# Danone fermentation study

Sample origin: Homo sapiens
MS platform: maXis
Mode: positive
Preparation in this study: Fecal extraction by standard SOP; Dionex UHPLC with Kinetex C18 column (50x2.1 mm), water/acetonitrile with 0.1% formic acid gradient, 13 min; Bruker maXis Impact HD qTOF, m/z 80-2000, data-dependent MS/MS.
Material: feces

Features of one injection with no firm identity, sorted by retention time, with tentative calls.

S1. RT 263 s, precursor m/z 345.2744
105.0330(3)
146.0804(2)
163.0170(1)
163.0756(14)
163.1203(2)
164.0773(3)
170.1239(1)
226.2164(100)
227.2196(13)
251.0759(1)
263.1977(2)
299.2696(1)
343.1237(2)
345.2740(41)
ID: [M+H]+ of C18H36N2O4; a weak lead is CCCCCCCCCCCC(=O)NCCN(CCO)CC(=O)O or something close to it. Class: Carboxylic acids and derivatives.
Peak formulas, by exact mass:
- m/z 345.2740 C18H37N2O4+ (precursor)
- m/z 226.2164 C14H28NO+
- m/z 163.0756 C10H11O2+
Candidates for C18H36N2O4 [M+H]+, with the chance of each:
- CCCCCCCCCCCC(=O)NCCN(CCO)CC(=O)O (0.69)
- none of these (0.31)

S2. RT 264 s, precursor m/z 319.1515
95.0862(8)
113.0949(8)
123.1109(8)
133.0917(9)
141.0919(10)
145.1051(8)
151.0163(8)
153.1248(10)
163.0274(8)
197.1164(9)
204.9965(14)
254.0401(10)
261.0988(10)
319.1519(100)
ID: Best ion formula, uncertain: C16H24NaO5+. This scan alone may not settle the call.

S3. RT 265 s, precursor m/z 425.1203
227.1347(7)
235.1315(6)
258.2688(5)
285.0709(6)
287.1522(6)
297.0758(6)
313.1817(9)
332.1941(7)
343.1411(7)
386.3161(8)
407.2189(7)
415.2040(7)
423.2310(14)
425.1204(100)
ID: Best ion formula, uncertain: C21H22NaO8+. This scan alone may not settle the call.

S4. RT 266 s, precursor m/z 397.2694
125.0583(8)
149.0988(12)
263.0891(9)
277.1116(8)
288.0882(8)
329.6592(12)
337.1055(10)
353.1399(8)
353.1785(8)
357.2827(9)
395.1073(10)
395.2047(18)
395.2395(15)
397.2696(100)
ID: Best ion formula, uncertain: C24H38NaO3+. This scan alone may not settle the call.

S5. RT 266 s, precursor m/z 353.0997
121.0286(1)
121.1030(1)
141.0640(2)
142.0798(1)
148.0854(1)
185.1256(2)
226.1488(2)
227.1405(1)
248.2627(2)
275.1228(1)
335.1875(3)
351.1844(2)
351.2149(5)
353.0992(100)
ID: Best ion formula, uncertain: C18H18NaO6+. This scan alone may not settle the call.

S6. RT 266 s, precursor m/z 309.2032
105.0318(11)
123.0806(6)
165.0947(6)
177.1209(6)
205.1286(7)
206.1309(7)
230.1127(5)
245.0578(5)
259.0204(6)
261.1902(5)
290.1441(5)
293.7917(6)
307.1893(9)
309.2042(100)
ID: Best ion formula, uncertain: C16H30NaO4+.

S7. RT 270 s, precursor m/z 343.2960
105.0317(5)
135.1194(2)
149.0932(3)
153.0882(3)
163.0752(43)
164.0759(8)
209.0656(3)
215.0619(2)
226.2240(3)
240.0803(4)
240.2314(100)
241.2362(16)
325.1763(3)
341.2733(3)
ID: Best ion formula, uncertain: C19H39N2O3+. This scan alone may not settle the call.
Peak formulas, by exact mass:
- m/z 240.2314 C15H30NO+
- m/z 163.0752 C10H11O2+

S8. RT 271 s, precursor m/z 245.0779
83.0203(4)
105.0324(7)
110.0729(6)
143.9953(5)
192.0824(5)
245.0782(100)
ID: Best ion formula, uncertain: C12H14NaO4+. This scan alone may not settle the call.

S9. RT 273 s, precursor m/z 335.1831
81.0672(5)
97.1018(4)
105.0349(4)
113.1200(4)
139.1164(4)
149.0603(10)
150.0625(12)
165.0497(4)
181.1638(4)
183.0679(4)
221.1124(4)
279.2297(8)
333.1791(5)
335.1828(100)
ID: Best ion formula, uncertain: C17H28NaO5+. Another ion of the same compound would help confirm this.

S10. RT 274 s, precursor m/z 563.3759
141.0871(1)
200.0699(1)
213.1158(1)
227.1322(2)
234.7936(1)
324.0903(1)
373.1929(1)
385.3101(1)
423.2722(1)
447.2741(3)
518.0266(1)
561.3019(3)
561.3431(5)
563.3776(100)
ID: Ion formula C27H56NaO10+; adduct and structure open. Another ion of the same compound would help confirm this.

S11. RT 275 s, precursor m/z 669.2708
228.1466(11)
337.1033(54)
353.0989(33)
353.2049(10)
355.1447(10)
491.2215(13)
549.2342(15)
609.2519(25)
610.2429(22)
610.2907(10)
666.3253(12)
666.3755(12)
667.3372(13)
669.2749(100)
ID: Best ion formula, uncertain: C30H46NaO15+. This scan alone may not settle the call.

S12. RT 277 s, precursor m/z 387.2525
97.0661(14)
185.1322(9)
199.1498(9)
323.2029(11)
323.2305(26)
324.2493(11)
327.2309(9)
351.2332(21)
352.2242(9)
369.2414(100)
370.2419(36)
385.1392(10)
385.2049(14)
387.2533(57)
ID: Ion C24H35O4+, likely [M+H]+ of C24H34O4; structure open.

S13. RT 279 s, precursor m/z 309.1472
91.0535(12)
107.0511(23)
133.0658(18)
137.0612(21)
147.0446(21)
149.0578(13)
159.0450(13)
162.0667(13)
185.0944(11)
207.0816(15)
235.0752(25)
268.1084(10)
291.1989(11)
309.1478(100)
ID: Ion formula C20H21O3+; adduct and structure open. This scan alone may not settle the call.

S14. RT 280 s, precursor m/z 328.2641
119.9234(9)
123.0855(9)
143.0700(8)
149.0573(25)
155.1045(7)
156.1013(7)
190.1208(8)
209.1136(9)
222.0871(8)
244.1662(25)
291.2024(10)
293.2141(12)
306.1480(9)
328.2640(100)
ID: Unknown.

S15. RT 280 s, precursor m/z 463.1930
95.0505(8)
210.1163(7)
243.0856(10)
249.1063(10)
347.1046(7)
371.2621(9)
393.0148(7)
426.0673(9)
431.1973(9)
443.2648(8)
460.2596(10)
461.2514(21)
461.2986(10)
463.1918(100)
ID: Not annotated.
